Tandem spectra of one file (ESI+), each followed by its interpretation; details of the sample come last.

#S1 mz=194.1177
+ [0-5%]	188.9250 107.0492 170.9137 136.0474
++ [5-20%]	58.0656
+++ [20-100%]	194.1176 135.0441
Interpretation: Losses from the precursor: C3H9N to 135.0441. Fragments: 135.0441 C8H7O2+, 107.0492 C7H7O+, 58.0656 C3H8N+. [M]+ of C11H16NO2; best candidate, uncertain: (4-carboxyphenyl)methyl-trimethylazanium, C[N+](C)(C)Cc1ccc(C(=O)O)cc1. Estimated probability 0.58. Eluted at 1.5 min.
Candidates for C11H16NO2 [M]+, with the chance of each: 0.58 (4-carboxyphenyl)methyl-trimethylazanium, C[N+](C)(C)Cc1ccc(C(=O)O)cc1; 0.06 (3-carboxyphenyl)methyl-trimethylazanium, C[N+](C)(C)Cc1cccc(C(=O)O)c1; 0.36 other

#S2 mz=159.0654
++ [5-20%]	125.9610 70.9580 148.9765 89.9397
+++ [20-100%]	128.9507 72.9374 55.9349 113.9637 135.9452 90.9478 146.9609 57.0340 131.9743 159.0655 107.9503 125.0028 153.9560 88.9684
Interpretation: Best ion formula, uncertain: C7H11O4+. This scan alone may not settle the call. Much of the strong signal is not assigned to this ion. Eluted at 1.5 min.

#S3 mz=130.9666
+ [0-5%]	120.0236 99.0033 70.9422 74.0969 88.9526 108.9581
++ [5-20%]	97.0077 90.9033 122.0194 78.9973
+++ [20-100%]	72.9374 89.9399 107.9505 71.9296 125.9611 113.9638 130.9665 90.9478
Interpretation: Reads as iron adduct ion (FeC2H5NO2+). Estimated probability 0.97. Eluted at 1.6 min.

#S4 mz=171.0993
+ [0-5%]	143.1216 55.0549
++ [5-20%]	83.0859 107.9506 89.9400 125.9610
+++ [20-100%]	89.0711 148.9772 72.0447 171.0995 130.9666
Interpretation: No annotation. Eluted at 1.6 min.

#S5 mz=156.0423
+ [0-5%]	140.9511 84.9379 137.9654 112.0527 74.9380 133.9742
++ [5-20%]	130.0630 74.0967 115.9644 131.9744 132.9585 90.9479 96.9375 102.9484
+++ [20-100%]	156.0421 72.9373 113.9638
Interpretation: Reads as inorganic or metal-containing ion. This scan alone may not settle the call. Estimated probability 0.78. Eluted at 1.7 min.

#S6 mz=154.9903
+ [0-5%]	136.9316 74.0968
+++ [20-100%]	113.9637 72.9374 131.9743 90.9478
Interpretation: Reads as inorganic or metal-containing ion. Estimated probability 0.80. Eluted at 1.7 min.

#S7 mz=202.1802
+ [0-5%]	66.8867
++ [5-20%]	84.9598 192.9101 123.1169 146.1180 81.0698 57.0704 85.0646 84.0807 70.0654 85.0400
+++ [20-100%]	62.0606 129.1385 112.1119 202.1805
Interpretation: Main product ions: 146.1180 C7H16NO2+, 123.1169 C9H15+, 112.1119 C7H14N+, 81.0698 C6H9+, 62.0606 C2H8NO+, 57.0704 C4H9+. Ion C11H24NO2+, likely [M+H]+ of C11H23NO2; structure open. Estimated probability 0.81. Eluted at 1.8 min.
Candidates for C11H23NO2 [M+H]+, with the chance of each: 0.27 N-(2-hydroxyethyl)nonanamide, CCCCCCCCC(=O)NCCO; 0.13 4-Hydroxy-1-(2-hydroxyethyl)-2,2,6,6-tetramethylpiperidine, CC1(C)CC(O)CC(C)(C)N1CCO; 0.03 N-(2-hydroxyethyl)-7-methyloctanamide, CC(C)CCCCCC(=O)NCCO; 0.57 other

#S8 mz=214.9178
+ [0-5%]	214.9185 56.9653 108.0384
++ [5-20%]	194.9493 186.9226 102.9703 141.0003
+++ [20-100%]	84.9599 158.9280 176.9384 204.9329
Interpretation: Reads as inorganic or metal-containing ion. Estimated probability 0.80. Eluted at 1.8 min.

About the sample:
Sample origin: Mus musculus
Acquired on: Q Exactive
Preparation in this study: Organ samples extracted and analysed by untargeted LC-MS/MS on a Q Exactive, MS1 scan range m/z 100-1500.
Sample metadata: sex: female
Project: ABX 3D Mouse Plates 22-28
Keywords: 3DMouse
